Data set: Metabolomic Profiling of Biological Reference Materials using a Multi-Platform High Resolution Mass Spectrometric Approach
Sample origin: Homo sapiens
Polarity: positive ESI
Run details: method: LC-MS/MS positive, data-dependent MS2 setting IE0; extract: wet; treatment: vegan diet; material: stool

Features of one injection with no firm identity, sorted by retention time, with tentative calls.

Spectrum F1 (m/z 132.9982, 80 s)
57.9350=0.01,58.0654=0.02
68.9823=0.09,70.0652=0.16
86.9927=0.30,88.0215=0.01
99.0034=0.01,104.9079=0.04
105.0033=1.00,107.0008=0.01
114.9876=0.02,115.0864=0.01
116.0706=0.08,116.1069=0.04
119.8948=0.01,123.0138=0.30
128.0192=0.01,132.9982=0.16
Reads as magnesium adduct ion (MgC2H5O5+).

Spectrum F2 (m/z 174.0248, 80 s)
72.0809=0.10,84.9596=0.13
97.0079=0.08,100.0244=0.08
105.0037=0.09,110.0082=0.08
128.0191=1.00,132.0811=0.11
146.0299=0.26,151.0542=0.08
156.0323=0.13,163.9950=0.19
Neutral losses: CO to 146.0299, CH2O2 to 128.0191. No confident formula. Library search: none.

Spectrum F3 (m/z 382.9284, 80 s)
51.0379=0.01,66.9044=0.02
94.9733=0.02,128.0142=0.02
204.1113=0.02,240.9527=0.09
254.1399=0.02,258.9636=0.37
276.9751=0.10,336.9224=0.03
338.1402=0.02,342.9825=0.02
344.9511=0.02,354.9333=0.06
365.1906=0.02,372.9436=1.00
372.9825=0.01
Reads as inorganic or metal-containing ion.

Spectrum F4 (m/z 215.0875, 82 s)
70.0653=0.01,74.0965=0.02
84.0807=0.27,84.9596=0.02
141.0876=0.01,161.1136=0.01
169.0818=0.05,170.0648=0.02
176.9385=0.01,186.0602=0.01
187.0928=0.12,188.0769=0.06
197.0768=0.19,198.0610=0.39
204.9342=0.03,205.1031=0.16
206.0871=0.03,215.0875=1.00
Neutral losses: NH3 to 198.0610, H2O to 197.0768, HCN to 188.0769, CO to 187.0928. No confident formula. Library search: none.

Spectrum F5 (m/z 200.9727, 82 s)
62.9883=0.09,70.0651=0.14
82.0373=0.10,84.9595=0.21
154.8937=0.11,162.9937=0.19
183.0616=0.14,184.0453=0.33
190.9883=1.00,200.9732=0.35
Reads as calcium adduct ion (CaC8H3NO3+).

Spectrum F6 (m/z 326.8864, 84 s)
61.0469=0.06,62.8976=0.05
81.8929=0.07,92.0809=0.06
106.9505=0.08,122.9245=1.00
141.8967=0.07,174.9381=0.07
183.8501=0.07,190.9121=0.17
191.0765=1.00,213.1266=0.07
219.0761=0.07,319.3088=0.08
Reads as inorganic or metal-containing ion.

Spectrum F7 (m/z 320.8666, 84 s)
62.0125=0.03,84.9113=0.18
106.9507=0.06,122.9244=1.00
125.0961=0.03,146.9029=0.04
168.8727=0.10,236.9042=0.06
Reads as inorganic or metal-containing ion.

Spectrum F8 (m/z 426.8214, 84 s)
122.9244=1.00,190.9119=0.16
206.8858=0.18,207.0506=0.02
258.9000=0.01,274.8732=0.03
Reads as inorganic or metal-containing ion.
